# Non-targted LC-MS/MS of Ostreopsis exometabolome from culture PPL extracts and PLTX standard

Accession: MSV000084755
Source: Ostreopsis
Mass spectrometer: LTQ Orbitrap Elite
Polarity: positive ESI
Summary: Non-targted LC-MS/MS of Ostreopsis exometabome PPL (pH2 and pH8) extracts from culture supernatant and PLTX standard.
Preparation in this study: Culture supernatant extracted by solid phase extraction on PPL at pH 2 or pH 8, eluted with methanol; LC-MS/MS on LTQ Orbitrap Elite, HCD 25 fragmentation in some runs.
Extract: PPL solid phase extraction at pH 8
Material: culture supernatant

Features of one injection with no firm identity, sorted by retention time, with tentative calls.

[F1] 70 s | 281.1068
'123.0791' '100' [C6H9N3+•]; '281.1065' '79' [C12H17N4O2S+ precursor]; '122.0713' '25' [C6H8N3+]; '124.0874' '19' [C6H10N3+]; '110.0712' '14' [C5H8N3+]; '165.0771' '11' [C7H9N4O+]; '150.0775' '4'; '253.1118' '4'; '81.0445' '3'; '221.1396' '3'
ID: Tentatively Cc1ncc(Cn2c(C)c(CCO)sc2=O)c(N)n1 (C12H16N4O2S, [M+H]+). Confidence 0.64.
Ranked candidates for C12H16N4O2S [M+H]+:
- Cc1ncc(Cn2c(C)c(CCO)sc2=O)c(N)n1: 0.64
- other: 0.36

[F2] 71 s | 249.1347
'123.0789' '100' [C6H9N3+•]; '249.1344' '75' [C12H17N4O2+ precursor]; '122.0712' '26' [C6H8N3+]; '190.0973' '23' [C10H12N3O+ (C2H5NO lost)]; '204.1129' '16' [C11H14N3O+ (CH3NO lost)]; '221.1395' '15'; '162.1025' '10' [C9H12N3+ (C3H5NO2 lost)]; '124.0866' '3'
ID: Ion formula probably C12H17N4O2+. This scan alone may not settle the call. Confidence 0.74.

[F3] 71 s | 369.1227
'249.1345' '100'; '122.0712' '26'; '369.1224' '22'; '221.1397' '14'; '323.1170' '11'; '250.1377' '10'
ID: Mass differences fit CH2O2 to 323.1170. Candidate ion formulas, none certain: C15H21N4O5S+ 0.81. Top candidate: [M+H]+ of C15H20N4O5S. Assuming C15H21N4O5S+: peaks explained: 323.1170 C14H19N4O3S+, 249.1345 C12H17N4O2+, 221.1397 C11H17N4O+, 122.0712 C6H8N3+. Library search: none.

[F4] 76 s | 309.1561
'309.1552' '100' [C14H21N4O4+ precursor]; '279.1448' '88' [C13H19N4O3+ (CH2O lost)]; '122.0711' '17' [C6H8N3+]; '165.1133' '12' [C8H13N4+]; '291.1443' '4' [C14H19N4O3+ (H2O lost)]
ID: Ion formula probably C14H21N4O4+. Confidence 0.85.

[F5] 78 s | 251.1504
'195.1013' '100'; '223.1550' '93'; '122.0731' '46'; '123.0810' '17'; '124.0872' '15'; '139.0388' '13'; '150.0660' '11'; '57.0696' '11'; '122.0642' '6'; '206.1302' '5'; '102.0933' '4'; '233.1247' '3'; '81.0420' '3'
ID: Mass differences fit CO to 223.1550. Small ions: 124.0872 C6H10N3+, 57.0696 C4H9+. No confident formula. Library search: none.

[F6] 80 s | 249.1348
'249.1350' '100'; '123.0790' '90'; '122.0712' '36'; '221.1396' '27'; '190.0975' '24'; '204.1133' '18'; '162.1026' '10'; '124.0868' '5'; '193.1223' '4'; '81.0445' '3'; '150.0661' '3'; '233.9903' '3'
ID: Mass differences fit CO to 221.1396, CH3NO to 204.1133. Candidate ion formulas, none certain: C12H17N4O2+ 0.84. Assuming C12H17N4O2+: assigned ions: 204.1133 C11H14N3O+, 190.0975 C10H12N3O+, 162.1026 C9H12N3+, 124.0868 C6H10N3+, 122.0712 C6H8N3+. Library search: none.

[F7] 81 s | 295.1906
'221.1169' '100' [C13H17O3+ (C4H10O lost)]; '85.0281' '48' [C4H5O2+]; '193.1221' '47' [C12H17O2+]; '101.0230' '40' [C4H5O3+]; '175.1115' '38' [C12H15O+]; '139.1116' '26' [C9H15O+]; '239.1275' '22' [C13H19O4+ (C4H8 lost)]; '203.1064' '17'; '179.1065' '14' [C11H15O2+]; '165.0546' '12' [C9H9O3+]; '161.0959' '11' [C11H13O+]; '133.1011' '10' [C10H13+]; '83.0852' '9' [C6H11+]; '57.0696' '8' [C4H9+]; '121.1010' '8' [C9H13+]; '249.1843' '6' [C16H25O2+ (CH2O2 lost)]; '137.0597' '6' [C8H9O2+]; '122.0711' '5'
ID: Ion C17H27O4+, likely [M+H]+ of C17H26O4; structure open. Confidence 0.88.

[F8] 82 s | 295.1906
'221.1171' '100' [C13H17O3+ (C4H10O lost)]; '193.1222' '48' [C12H17O2+]; '85.0281' '46' [C4H5O2+]; '101.0231' '42' [C4H5O3+]; '175.1117' '40' [C12H15O+]; '139.1117' '28' [C9H15O+]; '239.1277' '20' [C13H19O4+ (C4H8 lost)]; '203.1066' '19'; '165.0546' '14' [C9H9O3+]; '179.1066' '14' [C11H15O2+]; '133.1011' '11' [C10H13+]; '161.0960' '11' [C11H13O+]; '83.0853' '9' [C6H11+]; '57.0703' '7' [C4H9+]; '121.1009' '7' [C9H13+]; '249.1843' '7' [C16H25O2+ (CH2O2 lost)]; '137.0595' '6' [C8H9O2+]; '122.0712' '4'
ID: Ion C17H27O4+, likely [M+H]+ of C17H26O4; structure open. Confidence 0.87.

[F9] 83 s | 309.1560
'309.1552' '100' [C14H21N4O4+ precursor]; '279.1449' '90' [C13H19N4O3+ (CH2O lost)]; '122.0711' '18' [C6H8N3+]; '165.1133' '11' [C8H13N4+]; '291.1439' '4' [C14H19N4O3+ (H2O lost)]; '245.1534' '4'
ID: Ion formula probably C14H21N4O4+. Confidence 0.85.

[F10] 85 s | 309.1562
'309.1554' '100' [C14H21N4O4+ precursor]; '279.1452' '91' [C13H19N4O3+ (CH2O lost)]; '122.0713' '18' [C6H8N3+]; '165.1134' '12' [C8H13N4+]; '245.1536' '5'; '291.1435' '5'; '123.0792' '3'
ID: Ion formula probably C14H21N4O4+. Confidence 0.85.

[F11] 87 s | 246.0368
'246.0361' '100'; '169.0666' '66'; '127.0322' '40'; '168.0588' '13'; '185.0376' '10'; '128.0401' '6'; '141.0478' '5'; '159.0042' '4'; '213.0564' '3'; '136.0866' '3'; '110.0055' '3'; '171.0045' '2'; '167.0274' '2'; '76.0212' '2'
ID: Candidate ion formulas, none certain: C8H12N3O2S2+ 0.26. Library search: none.

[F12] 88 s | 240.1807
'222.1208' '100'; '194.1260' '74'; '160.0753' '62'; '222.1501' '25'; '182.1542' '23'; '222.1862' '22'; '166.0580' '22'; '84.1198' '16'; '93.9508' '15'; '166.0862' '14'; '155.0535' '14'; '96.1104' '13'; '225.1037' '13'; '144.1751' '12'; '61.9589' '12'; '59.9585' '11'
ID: Composition C10H26NO5+; not identified further. This scan alone may not settle the call.

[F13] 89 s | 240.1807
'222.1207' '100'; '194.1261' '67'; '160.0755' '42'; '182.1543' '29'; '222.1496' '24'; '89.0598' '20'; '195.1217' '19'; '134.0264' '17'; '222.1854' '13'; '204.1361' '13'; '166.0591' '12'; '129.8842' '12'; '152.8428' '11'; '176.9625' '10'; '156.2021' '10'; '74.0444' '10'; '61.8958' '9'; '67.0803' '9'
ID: Ion formula probably C10H26NO5+. This scan alone may not settle the call.

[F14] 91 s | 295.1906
'221.1169' '100' [C13H17O3+ (C4H10O lost)]; '85.0281' '48' [C4H5O2+]; '193.1220' '46' [C12H17O2+]; '175.1116' '37' [C12H15O+]; '101.0230' '36' [C4H5O3+]; '139.1116' '27' [C9H15O+]; '239.1275' '19' [C13H19O4+ (C4H8 lost)]; '203.1063' '18'; '165.0544' '14' [C9H9O3+]; '179.1065' '13' [C11H15O2+]; '161.0960' '11' [C11H13O+]; '133.1010' '11' [C10H13+]; '83.0852' '9' [C6H11+]; '57.0696' '8' [C4H9+]; '121.1010' '7' [C9H13+]; '137.0595' '6' [C8H9O2+]; '249.1846' '5' [C16H25O2+ (CH2O2 lost)]; '249.1341' '4'
ID: Ion C17H27O4+, likely [M+H]+ of C17H26O4; structure open. Confidence 0.88.

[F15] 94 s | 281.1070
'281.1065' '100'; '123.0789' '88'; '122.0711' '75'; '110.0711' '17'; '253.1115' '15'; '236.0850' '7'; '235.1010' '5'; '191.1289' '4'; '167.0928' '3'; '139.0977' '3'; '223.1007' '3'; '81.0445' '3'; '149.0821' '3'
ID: Mass differences fit CO to 253.1115. Small ions: 122.0711 C6H8N3+, 110.0711 C5H8N3+. Often a marker: 110.0711 (histidine immonium); isomers are possible. Candidate ion formulas, none certain: C12H17N4O2S+ 0.46. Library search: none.
